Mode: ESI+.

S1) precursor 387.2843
79.0555 3
81.0712 5
83.0505 2
83.0862 3
84.0821 2
93.0703 4 C7H9+
95.0498 4 C6H7O+
95.0859 6 C7H11+
97.1014 3
105.0712 2
107.0860 6 C8H11+
109.0664 4
109.1027 4
111.0819 3
119.0870 3
121.1027 3
123.0804 3
125.0977 6
133.1016 3
135.0808 3
135.1187 2
137.0597 4
137.0979 2
145.1029 3
147.1185 3
149.0981 2
153.0928 3
159.1191 3
183.1770 3
226.2162 5 C14H28NO+ loss of C6H11NO4
240.1981 4
240.2093 5
240.2318 100 C15H30NO+ loss of C5H9NO4
241.2353 19
284.2580 6 C17H34NO2+ loss of C3H5NO3
371.2333 3
Best ion formula, uncertain: C20H39N2O5+. Confidence 0.66. Retention 4.3 min.

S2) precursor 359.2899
134.0811 4 C5H12NO3+
226.2162 100 C14H28NO+ loss of C5H11NO3
227.2195 19
240.2318 16 C15H30NO+ loss of C4H9NO3
241.2351 3
256.2266 6 C15H30NO2+ loss of C4H9NO2
Ion C19H39N2O4+, likely [M+H]+ of C19H38N2O4; structure open. Confidence 0.73. Retention 4.3 min.
Structure candidates for C19H38N2O4 [M+H]+, most likely first: 0.14 CCCCCCCCCCCC(=O)NCCN(CCO)C(C)C(=O)O | 0.11 CCCCCCCCCCCC(=O)NCCN(CCO)CCC(=O)O | 0.75 none of these

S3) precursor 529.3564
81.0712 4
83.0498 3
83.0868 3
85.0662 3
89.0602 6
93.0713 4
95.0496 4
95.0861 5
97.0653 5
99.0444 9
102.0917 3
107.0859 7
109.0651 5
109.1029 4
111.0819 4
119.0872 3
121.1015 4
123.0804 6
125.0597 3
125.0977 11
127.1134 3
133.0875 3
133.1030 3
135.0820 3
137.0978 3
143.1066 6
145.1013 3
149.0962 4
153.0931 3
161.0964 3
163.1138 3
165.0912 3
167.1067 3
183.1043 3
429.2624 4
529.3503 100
Low-mass fragments fit 149.0962 C10H13O+, 145.1013 C11H13+, 125.0597 C7H9O2+, 123.0804 C8H11O+, 121.1015 C9H13+, 109.0651 C7H9O+, 107.0859 C8H11+, 102.0917 C5H12NO+, 99.0444 C5H7O2+, 97.0653 C6H9O+, 95.0861 C7H11+, 95.0496 C6H7O+, 89.0602 C4H9O2+, 83.0498 C5H7O+. Commonly read as 89.0602 (polyethylene glycol unit), though other structures fit. Formula: undetermined. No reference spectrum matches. Retention 4.1 min.

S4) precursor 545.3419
81.0704 7 C6H9+
83.0497 9 C5H7O+
83.0860 6 C6H11+
85.0658 5 C5H9O+
93.0703 8 C7H9+
95.0496 6 C6H7O+
95.0861 6 C7H11+
97.0652 6 C6H9O+
99.0445 13 C5H7O2+
105.0707 5 C8H9+
107.0860 12 C8H11+
109.0652 7 C7H9O+
109.1016 6 C8H13+
111.0808 6 C7H11O+
119.0863 5 C9H11+
123.0808 8 C8H11O+
125.0962 17 C8H13O+
127.0761 5 C7H11O2+
127.1127 5 C8H15O+
133.1019 5 C10H13+
135.0813 4 C9H11O+
141.0919 5 C8H13O2+
143.1062 8 C8H15O2+
145.1021 4 C11H13+
149.0959 5 C10H13O+
151.1120 5 C10H15O+
161.0969 4 C11H13O+
163.1127 4 C11H15O+
165.0916 5 C10H13O2+
167.1076 4 C10H15O2+
202.2162 6
213.1108 7 C9H18NaO4+
227.1295 4
429.2628 10 C24H38NaO5+ loss of C6H12O2
447.3486 4 C28H47O4+ loss of C2H3NaO3
545.3470 100 C30H50NaO7+ (precursor)
Best ion formula, uncertain: C30H50NaO7+. A better scan would help confirm this. Confidence 0.61. Retention 4.2 min.

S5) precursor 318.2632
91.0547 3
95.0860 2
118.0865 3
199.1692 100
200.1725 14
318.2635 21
Formula candidates: C17H36NO4+ 0.85. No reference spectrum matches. Retention 4.2 min.

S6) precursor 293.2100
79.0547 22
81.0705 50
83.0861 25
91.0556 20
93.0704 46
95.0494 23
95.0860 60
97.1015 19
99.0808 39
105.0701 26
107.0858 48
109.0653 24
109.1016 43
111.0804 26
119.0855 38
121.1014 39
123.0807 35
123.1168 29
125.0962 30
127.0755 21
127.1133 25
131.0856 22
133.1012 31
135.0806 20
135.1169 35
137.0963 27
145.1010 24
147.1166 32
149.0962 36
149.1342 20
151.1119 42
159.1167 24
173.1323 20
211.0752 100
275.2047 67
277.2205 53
Low-mass fragments fit 173.1323 C13H17+, 159.1167 C12H15+, 151.1119 C10H15O+, 149.0962 C10H13O+, 147.1166 C11H15+, 145.1010 C11H13+, 137.0963 C9H13O+, 135.1169 C10H15+, 135.0806 C9H11O+, 133.1012 C10H13+, 131.0856 C10H11+, 127.0755 C7H11O2+, 125.0962 C8H13O+, 123.1168 C9H15+, 123.0807 C8H11O+, 121.1014 C9H13+, 119.0855 C9H11+, 111.0804 C7H11O+, 109.1016 C8H13+, 109.0653 C7H9O+, 107.0858 C8H11+, 105.0701 C8H9+, 99.0808 C6H11O+, 97.1015 C7H13+, 95.0860 C7H11+, 95.0494 C6H7O+, 93.0704 C7H9+, 83.0861 C6H11+, 81.0705 C6H9+, 79.0547 C6H7+. Formula: undetermined. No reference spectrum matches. Retention 4.3 min.

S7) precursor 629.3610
81.0704 11 C6H9+
83.0498 11 C5H7O+
83.0861 10 C6H11+
85.0655 9 C5H9O+
89.0602 10 C4H9O2+
93.0703 13 C7H9+
95.0506 9
95.0859 14 C7H11+
97.1015 19 C7H13+
99.0446 15 C5H7O2+
107.0859 22 C8H11+
109.0652 12 C7H9O+
109.1015 18 C8H13+
111.0807 11 C7H11O+
121.1028 12
123.0807 14 C8H11O+
125.0962 39 C8H13O+
133.1028 9
135.0822 13
137.0963 14 C9H13O+
143.1073 12 C8H15O2+
149.0963 11 C10H13O+
153.0910 13 C9H13O2+
154.1226 100 C9H16NO+
155.1260 9
171.1378 12 C10H19O2+
189.1147 23 C12H15NO+•
227.1273 30 C12H19O4+
228.1629 9
245.1425 9
398.2547 15 C21H36NO6+
416.2659 13 C21H38NO7+
441.2598 10 C22H37N2O7+ loss of C9H16O4
586.3582 59 C30H52NO10+ loss of HNCO
587.3612 27
629.3520 19
Best ion formula, uncertain: C31H53N2O11+. A better scan would help confirm this. Confidence 0.59. Retention 4.4 min.

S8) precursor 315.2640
81.0705 4 C6H9+
83.0861 3
93.0703 4 C7H9+
95.0870 5
107.0870 3
109.1027 2
111.0809 4
115.0868 30 C5H11N2O+
116.0708 4 C5H10NO2+ loss of C12H25NO
125.0977 4
149.0596 5 C9H9O2+ loss of C8H26N2O
155.1432 4 C10H19O+ loss of C7H16N2O2
175.0965 3
198.1851 9 C12H24NO+ loss of C5H11NO2
212.2007 100 C13H26NO+ loss of C4H9NO2
213.2041 18
256.2271 4
297.2540 4
298.2427 3
315.2640 6 C17H35N2O3+ (precursor)
Tentatively 2-[3-(decanoylamino)propyl-dimethylazaniumyl]acetate, CCCCCCCCCC(=O)NCCC[N+](C)(C)CC(=O)[O-] (C17H34N2O3, [M+H]+). Confidence 0.62. Retention 4.2 min.
Structure candidates for C17H34N2O3 [M+H]+, most likely first: 0.62 2-[3-(decanoylamino)propyl-dimethylazaniumyl]acetate, CCCCCCCCCC(=O)NCCC[N+](C)(C)CC(=O)[O-] | 0.38 none of these

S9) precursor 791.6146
79.0555 10
81.0350 14
81.0711 5
83.0505 9
89.0608 5
91.0552 7 C7H7+
93.0710 5 C7H9+
95.0506 12
95.0866 5 C7H11+
105.0713 5
107.0502 3
107.0869 4
109.1018 3
123.0821 4
131.0501 5 C9H7O+
133.0872 4
135.0815 3
137.0615 9
149.0969 3
167.0712 6 C9H11O3+
177.0565 4
178.0467 4
184.0761 12 C12H10NO+
207.1026 3
226.2163 100 C14H28NO+
227.2236 20
345.2745 40 C18H37N2O4+
346.2829 8
359.2314 5
367.2563 50
368.2660 9 C17H38NO7+
389.2372 21 C26H31NO2+•
390.2487 4
447.2527 20
447.3452 3
449.2605 4
Best ion formula, uncertain: C46H83N2O8+. Confidence 0.59. Retention 4.2 min.

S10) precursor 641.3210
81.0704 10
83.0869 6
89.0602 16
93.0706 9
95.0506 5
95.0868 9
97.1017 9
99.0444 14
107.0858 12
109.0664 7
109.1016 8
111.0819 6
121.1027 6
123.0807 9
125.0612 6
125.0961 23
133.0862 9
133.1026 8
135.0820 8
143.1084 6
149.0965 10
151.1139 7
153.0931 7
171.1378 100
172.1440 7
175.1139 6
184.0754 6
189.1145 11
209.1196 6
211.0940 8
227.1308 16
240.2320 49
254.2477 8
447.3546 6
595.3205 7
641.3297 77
Low-mass fragments fit 149.0965 C10H13O+, 133.0862 C6H13O3+, 125.0961 C8H13O+, 123.0807 C8H11O+, 109.1016 C8H13+, 107.0858 C8H11+, 99.0444 C5H7O2+, 97.1017 C7H13+, 93.0706 C7H9+, 89.0602 C4H9O2+, 81.0704 C6H9+. Commonly read as 89.0602 (polyethylene glycol unit), though other structures fit. Formula: undetermined. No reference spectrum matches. Retention 4.6 min.

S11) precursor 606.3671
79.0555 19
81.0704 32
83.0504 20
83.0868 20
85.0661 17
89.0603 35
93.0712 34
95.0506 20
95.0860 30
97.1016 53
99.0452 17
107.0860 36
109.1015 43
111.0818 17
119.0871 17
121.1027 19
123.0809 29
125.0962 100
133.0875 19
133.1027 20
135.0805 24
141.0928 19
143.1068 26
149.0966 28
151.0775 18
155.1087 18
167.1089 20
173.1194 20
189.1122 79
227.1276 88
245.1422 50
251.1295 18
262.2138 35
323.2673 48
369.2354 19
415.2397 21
Low-mass fragments fit 149.0966 C10H13O+, 143.1068 C8H15O2+, 135.0805 C9H11O+, 125.0962 C8H13O+, 123.0809 C8H11O+, 109.1015 C8H13+, 107.0860 C8H11+, 97.1016 C7H13+, 95.0860 C7H11+, 89.0603 C4H9O2+, 81.0704 C6H9+. Commonly read as 89.0603 (polyethylene glycol unit), though other structures fit. Formula: undetermined. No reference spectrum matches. Retention 4.6 min.

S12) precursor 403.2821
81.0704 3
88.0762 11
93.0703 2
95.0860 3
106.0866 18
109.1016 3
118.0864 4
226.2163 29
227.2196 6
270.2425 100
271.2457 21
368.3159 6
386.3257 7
Low-mass fragments fit 106.0866 C4H12NO2+, 88.0762 C4H10NO+. Formula: undetermined. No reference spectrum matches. Retention 4.5 min.

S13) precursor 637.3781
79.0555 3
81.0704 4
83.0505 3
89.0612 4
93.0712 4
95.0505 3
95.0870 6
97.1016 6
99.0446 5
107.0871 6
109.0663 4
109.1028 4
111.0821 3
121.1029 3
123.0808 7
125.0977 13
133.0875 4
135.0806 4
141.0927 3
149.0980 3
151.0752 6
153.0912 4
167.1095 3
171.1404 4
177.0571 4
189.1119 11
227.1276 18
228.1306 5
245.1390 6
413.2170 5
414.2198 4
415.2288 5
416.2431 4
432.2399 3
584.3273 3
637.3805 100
Low-mass fragments fit 135.0806 C9H11O+, 123.0808 C8H11O+, 99.0446 C5H7O2+, 97.1016 C7H13+, 81.0704 C6H9+. Formula: undetermined. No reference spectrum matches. Retention 4.4 min.

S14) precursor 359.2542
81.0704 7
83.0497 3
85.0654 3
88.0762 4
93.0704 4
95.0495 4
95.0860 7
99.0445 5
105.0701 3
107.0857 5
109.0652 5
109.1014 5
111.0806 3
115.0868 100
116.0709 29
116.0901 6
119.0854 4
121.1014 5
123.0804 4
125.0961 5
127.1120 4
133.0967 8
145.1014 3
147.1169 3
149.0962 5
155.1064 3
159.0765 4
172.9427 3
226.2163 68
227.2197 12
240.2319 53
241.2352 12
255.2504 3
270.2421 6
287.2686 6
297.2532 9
Low-mass fragments fit 149.0962 C10H13O+, 133.0967 C5H13N2O2+, 116.0709 C5H10NO2+, 115.0868 C5H11N2O+, 109.1014 C8H13+, 107.0857 C8H11+, 95.0860 C7H11+, 81.0704 C6H9+. Formula candidates: C18H35N2O5+ 0.40. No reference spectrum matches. Retention 4.4 min.

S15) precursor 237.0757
81.0704 6 C6H9+ loss of C6H4O5
83.0503 3
83.0867 3
93.0704 6 C7H9+ loss of C5H4O5
95.0505 3
95.0859 8
99.0816 3
105.0340 7 C7H5O+ loss of C5H8O4
105.0711 4
107.0858 6 C8H11+ loss of C4H2O5
109.0662 4
109.1015 7
119.0868 2
121.1013 5 C9H13+ loss of C3O5
123.0817 3
123.1183 2
133.1026 3
135.0821 4
135.1185 3
137.0963 4 C9H13O+ loss of C3O4
146.0648 3
149.0233 48 C8H5O3+ loss of C4H8O2
149.0979 4
150.0269 5
159.1193 3
161.1341 3
163.0751 8 C10H11O2+ loss of C2H2O3
167.1087 3
177.1661 2
193.0495 100 C10H9O4+ loss of C2H4O
194.0529 15
203.1452 2
219.1410 3
219.1778 3
221.1534 4
237.0754 41 C12H13O5+ (precursor)
Ion C12H13O5+, likely [M+H]+ of C12H12O5; structure open. Confidence 0.80. Retention 4.5 min.
Structure candidates, most likely first: 0.13 O=C1OCCOCCOC(=O)c2cccc1c2 as [M+H]+ | 0.12 O=C1OCCOCCOC(=O)c2ccc1cc2 as [M+H]+ | 0.08 O=C1OCCOCCOC(=O)c2ccccc21 as [M+H]+ | 0.06 Bis(2-Hydroxyethyl) terephthalate, O=C(OCCO)c1ccc(C(=O)OCCO)cc1 as [M+H-H2O]+ | 0.61 none of these

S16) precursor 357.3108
81.0705 2
95.0860 3
107.0858 2
109.1013 2
115.0868 20 C5H11N2O+
116.0708 5 C5H10NO2+
226.2163 14 C14H28NO+ loss of C6H13NO2
240.2318 5 C15H30NO+ loss of C5H11NO2
254.2476 100 C16H32NO+ loss of C4H9NO2
255.2509 21
297.2536 2
Ion C20H41N2O3+, likely [M+H]+ of C20H40N2O3; structure open. Likely class: Carboxylic acids and derivatives. Confidence 0.74. Retention 4.5 min.
Structure candidates for C20H40N2O3 [M+H]+, most likely first: 0.30 carboxymethyl-dimethyl-[3-(tridecanoylamino)propyl]azanium, CCCCCCCCCCCCC(=O)NCCC[N+](C)(C)CC(=O)[O-] | 0.22 2,5-diaminopentanoic acid pentadecanoic acid, CCCCCCCCCCCCCCC(=O)NC(CCCN)C(=O)O | 0.03 Lys-C14:0, CCCCCCCCCCCCCC(=O)NC(CCCCN)C(=O)O | 0.45 none of these

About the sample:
Organism or sample type: Homo sapiens
Mass spectrometer: Q Exactive
Preparation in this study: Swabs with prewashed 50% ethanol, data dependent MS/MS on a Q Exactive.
Material: skin or object surface swab
Extract: 50% ethanol swab
Title: MS Group 4 Person 4.1 through 4.4
Accession: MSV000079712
